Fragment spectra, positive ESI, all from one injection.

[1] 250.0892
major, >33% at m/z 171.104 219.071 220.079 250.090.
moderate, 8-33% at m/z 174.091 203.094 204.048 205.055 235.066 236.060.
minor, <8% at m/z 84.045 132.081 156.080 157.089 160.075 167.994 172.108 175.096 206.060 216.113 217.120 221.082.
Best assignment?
Likely formula C13H15NO2S ([M+H]+, ion C13H16NO2S+). A better scan would help confirm this. (p = 0.82). Retention 20.4 min.
Annotated peaks: m/z 84.045 C4H6NO+ (C9H10OS lost); m/z 156.080 C11H10N+ (C2H6O2S lost); m/z 160.075 C10H10NO+ (C3H6OS lost); m/z 204.048 C11H10NOS+ (C2H6O lost); m/z 220.079 C12H14NOS+ (CH2O lost); m/z 250.090 C13H16NO2S+ (precursor)

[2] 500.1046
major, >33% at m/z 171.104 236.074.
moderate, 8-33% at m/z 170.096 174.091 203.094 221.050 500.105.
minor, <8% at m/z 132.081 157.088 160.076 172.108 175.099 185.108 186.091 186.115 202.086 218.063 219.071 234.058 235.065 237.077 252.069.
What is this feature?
Tentative composition C22H22N5O5S2+. (p = 0.76). Retention 20.5 min.
Annotated peaks: m/z 160.076 C10H10NO+; m/z 170.096 C12H12N+; m/z 500.105 C22H22N5O5S2+ (precursor)

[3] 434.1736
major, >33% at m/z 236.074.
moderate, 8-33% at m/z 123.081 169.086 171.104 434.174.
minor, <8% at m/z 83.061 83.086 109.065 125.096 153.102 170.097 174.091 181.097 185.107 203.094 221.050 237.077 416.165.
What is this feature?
Likely formula C21H27N3O5S ([M+H]+, ion C21H28N3O5S+). (p = 0.75). Retention 20.5 min.
Annotated peaks: m/z 123.081 C8H11O+; m/z 169.086 C9H13O3+; m/z 170.097 C12H12N+; m/z 185.107 C12H13N2+; m/z 203.094 C9H15O5+; m/z 434.174 C21H28N3O5S+ (precursor)

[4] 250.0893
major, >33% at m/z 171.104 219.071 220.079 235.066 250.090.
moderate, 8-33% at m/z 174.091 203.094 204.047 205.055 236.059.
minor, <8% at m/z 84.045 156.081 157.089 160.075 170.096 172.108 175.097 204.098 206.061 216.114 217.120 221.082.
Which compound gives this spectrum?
Likely formula C13H15NO2S ([M+H]+, ion C13H16NO2S+). A better scan would help confirm this. (p = 0.82). Retention 20.5 min.
Annotated peaks: m/z 84.045 C4H6NO+ (C9H10OS lost); m/z 156.081 C11H10N+ (C2H6O2S lost); m/z 160.075 C10H10NO+ (C3H6OS lost); m/z 204.047 C11H10NOS+ (C2H6O lost); m/z 220.079 C12H14NOS+ (CH2O lost); m/z 250.090 C13H16NO2S+ (precursor)

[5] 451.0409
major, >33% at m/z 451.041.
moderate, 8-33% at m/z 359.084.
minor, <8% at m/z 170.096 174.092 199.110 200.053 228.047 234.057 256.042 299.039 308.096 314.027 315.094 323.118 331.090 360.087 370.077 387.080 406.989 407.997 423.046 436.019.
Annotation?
Precursor loses CO to 423.046. Formula candidates: C13H17N4O10P2+ 0.13. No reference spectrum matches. Retention 20.5 min.

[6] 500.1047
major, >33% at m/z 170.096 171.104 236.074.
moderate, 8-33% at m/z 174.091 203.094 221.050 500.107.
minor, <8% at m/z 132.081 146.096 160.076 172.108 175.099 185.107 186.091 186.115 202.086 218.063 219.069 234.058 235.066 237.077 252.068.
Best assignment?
Tentative composition C22H22N5O5S2+. (p = 0.76). Retention 20.5 min.
Annotated peaks: m/z 160.076 C10H10NO+; m/z 170.096 C12H12N+; m/z 186.091 C12H12NO+; m/z 202.086 C12H12NO2+; m/z 500.107 C22H22N5O5S2+ (precursor)

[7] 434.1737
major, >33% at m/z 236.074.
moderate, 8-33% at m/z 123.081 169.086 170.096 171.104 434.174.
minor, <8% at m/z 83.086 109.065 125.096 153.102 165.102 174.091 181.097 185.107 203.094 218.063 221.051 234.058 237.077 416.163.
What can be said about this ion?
Likely formula C21H27N3O5S ([M+H]+, ion C21H28N3O5S+). (p = 0.75). Retention 20.5 min.
Annotated peaks: m/z 123.081 C8H11O+; m/z 169.086 C9H13O3+; m/z 170.096 C12H12N+; m/z 185.107 C12H13N2+; m/z 203.094 C9H15O5+; m/z 434.174 C21H28N3O5S+ (precursor)

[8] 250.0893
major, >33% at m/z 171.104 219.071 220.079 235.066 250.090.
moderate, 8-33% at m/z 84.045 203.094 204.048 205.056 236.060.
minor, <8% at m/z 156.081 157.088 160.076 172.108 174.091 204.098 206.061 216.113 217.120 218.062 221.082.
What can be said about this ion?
Likely formula C13H15NO2S ([M+H]+, ion C13H16NO2S+). A better scan would help confirm this. (p = 0.82). Retention 20.5 min.
Annotated peaks: m/z 84.045 C4H6NO+ (C9H10OS lost); m/z 156.081 C11H10N+ (C2H6O2S lost); m/z 160.076 C10H10NO+ (C3H6OS lost); m/z 204.048 C11H10NOS+ (C2H6O lost); m/z 220.079 C12H14NOS+ (CH2O lost); m/z 250.090 C13H16NO2S+ (precursor)

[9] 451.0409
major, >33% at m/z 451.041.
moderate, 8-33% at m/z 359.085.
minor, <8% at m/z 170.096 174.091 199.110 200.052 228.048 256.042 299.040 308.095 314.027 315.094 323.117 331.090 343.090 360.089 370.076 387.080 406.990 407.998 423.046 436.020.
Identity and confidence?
Precursor loses CO to 423.046. Formula candidates: C13H17N4O10P2+ 0.14. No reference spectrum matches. Retention 20.5 min.

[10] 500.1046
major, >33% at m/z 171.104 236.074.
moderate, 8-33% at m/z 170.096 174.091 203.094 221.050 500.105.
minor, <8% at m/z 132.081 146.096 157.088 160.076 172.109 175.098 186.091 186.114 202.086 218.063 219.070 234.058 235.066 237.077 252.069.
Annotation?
Tentative composition C22H22N5O5S2+. (p = 0.76). Retention 20.5 min.
Annotated peaks: m/z 160.076 C10H10NO+; m/z 170.096 C12H12N+; m/z 186.091 C12H12NO+; m/z 202.086 C12H12NO2+; m/z 500.105 C22H22N5O5S2+ (precursor)

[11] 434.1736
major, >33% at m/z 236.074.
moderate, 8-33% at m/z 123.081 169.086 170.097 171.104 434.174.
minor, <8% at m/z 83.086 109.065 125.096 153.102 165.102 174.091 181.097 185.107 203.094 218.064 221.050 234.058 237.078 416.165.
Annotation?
Likely formula C21H27N3O5S ([M+H]+, ion C21H28N3O5S+). (p = 0.75). Retention 20.5 min.
Annotated peaks: m/z 109.065 C7H9O+; m/z 123.081 C8H11O+; m/z 169.086 C9H13O3+; m/z 170.097 C12H12N+; m/z 181.097 C9H13N2O2+; m/z 185.107 C12H13N2+; m/z 434.174 C21H28N3O5S+ (precursor)

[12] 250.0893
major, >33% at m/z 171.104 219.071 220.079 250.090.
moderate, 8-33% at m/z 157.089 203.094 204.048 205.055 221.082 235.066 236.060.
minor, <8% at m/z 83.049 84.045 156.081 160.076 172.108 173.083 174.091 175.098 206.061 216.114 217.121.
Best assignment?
Likely formula C13H15NO2S ([M+H]+, ion C13H16NO2S+). A better scan would help confirm this. (p = 0.82). Retention 20.5 min.
Annotated peaks: m/z 84.045 C4H6NO+ (C9H10OS lost); m/z 156.081 C11H10N+ (C2H6O2S lost); m/z 160.076 C10H10NO+ (C3H6OS lost); m/z 204.048 C11H10NOS+ (C2H6O lost); m/z 220.079 C12H14NOS+ (CH2O lost); m/z 250.090 C13H16NO2S+ (precursor)

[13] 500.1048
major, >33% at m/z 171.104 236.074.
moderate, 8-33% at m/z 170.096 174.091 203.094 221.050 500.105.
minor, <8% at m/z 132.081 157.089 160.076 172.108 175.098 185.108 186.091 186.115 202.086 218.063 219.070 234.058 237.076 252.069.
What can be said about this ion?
Tentative composition C22H22N5O5S2+. (p = 0.76). Retention 20.5 min.
Annotated peaks: m/z 160.076 C10H10NO+; m/z 170.096 C12H12N+; m/z 186.091 C12H12NO+; m/z 500.105 C22H22N5O5S2+ (precursor)

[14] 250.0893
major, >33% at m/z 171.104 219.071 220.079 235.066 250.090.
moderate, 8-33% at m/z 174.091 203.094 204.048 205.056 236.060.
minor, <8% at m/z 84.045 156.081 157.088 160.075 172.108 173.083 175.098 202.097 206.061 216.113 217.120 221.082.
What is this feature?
Likely formula C13H15NO2S ([M+H]+, ion C13H16NO2S+). A better scan would help confirm this. (p = 0.82). Retention 20.5 min.
Annotated peaks: m/z 156.081 C11H10N+ (C2H6O2S lost); m/z 160.075 C10H10NO+ (C3H6OS lost); m/z 204.048 C11H10NOS+ (C2H6O lost); m/z 220.079 C12H14NOS+ (CH2O lost); m/z 250.090 C13H16NO2S+ (precursor)

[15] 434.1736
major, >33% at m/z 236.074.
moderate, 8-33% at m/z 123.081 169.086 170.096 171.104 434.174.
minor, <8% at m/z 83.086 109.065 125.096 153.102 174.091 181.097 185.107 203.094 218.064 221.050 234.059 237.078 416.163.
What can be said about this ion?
Likely formula C21H27N3O5S ([M+H]+, ion C21H28N3O5S+). (p = 0.75). Retention 20.5 min.
Annotated peaks: m/z 123.081 C8H11O+; m/z 169.086 C9H13O3+; m/z 170.096 C12H12N+; m/z 185.107 C12H13N2+; m/z 434.174 C21H28N3O5S+ (precursor)

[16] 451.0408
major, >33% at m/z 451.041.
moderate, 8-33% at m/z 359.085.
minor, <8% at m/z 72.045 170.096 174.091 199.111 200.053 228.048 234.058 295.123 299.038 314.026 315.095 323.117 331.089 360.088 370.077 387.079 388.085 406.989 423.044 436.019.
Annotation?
Formula candidates: C13H17N4O10P2+ 0.17. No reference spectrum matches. Retention 20.5 min.

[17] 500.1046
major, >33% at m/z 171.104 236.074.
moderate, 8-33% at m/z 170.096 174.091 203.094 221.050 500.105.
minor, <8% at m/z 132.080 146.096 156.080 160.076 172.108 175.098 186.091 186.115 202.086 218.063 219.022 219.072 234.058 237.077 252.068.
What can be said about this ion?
Tentative composition C22H22N5O5S2+. (p = 0.76). Retention 20.5 min.
Annotated peaks: m/z 160.076 C10H10NO+; m/z 170.096 C12H12N+; m/z 186.091 C12H12NO+; m/z 500.105 C22H22N5O5S2+ (precursor)

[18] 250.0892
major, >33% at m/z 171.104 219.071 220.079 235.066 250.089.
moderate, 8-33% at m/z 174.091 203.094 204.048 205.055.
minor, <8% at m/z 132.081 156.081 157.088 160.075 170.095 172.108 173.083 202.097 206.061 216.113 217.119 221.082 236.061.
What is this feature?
Likely formula C13H15NO2S ([M+H]+, ion C13H16NO2S+). A better scan would help confirm this. (p = 0.82). Retention 20.5 min.
Annotated peaks: m/z 156.081 C11H10N+ (C2H6O2S lost); m/z 160.075 C10H10NO+ (C3H6OS lost); m/z 204.048 C11H10NOS+ (C2H6O lost); m/z 220.079 C12H14NOS+ (CH2O lost); m/z 250.089 C13H16NO2S+ (precursor)

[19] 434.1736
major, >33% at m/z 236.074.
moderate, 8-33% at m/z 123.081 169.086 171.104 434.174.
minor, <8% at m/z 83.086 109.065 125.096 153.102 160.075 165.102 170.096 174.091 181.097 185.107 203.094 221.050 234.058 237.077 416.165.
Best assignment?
Likely formula C21H27N3O5S ([M+H]+, ion C21H28N3O5S+). (p = 0.75). Retention 20.5 min.
Annotated peaks: m/z 109.065 C7H9O+; m/z 123.081 C8H11O+; m/z 169.086 C9H13O3+; m/z 170.096 C12H12N+; m/z 185.107 C12H13N2+; m/z 203.094 C9H15O5+; m/z 434.174 C21H28N3O5S+ (precursor)

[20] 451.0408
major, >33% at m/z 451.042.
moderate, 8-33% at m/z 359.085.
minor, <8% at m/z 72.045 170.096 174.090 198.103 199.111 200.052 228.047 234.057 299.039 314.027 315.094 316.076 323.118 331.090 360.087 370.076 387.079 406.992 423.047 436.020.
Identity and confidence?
Precursor loses CO to 423.047. Formula candidates: C13H17N4O10P2+ 0.10. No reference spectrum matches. Retention 20.5 min.

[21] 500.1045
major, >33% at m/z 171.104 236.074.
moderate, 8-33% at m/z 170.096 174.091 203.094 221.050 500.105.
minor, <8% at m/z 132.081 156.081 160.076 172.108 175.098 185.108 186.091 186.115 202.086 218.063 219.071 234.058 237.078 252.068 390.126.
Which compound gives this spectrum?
Tentative composition C22H22N5O5S2+. (p = 0.76). Retention 20.5 min.
Annotated peaks: m/z 160.076 C10H10NO+; m/z 170.096 C12H12N+; m/z 186.091 C12H12NO+; m/z 218.063 C12H12NOS+; m/z 500.105 C22H22N5O5S2+ (precursor)

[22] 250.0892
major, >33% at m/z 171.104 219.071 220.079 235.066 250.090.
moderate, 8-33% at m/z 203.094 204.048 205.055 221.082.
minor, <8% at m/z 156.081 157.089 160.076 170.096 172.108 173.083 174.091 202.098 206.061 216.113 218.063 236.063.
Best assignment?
Likely formula C13H15NO2S ([M+H]+, ion C13H16NO2S+). A better scan would help confirm this. (p = 0.82). Retention 20.5 min.
Annotated peaks: m/z 160.076 C10H10NO+ (C3H6OS lost); m/z 204.048 C11H10NOS+ (C2H6O lost); m/z 220.079 C12H14NOS+ (CH2O lost); m/z 250.090 C13H16NO2S+ (precursor)

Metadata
Source given for the study: environmental samples
Study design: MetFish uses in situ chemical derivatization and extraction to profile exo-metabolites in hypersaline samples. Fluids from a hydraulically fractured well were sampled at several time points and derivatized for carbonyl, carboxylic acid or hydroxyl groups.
This injection: method: carbonyl derivatization
Dataset: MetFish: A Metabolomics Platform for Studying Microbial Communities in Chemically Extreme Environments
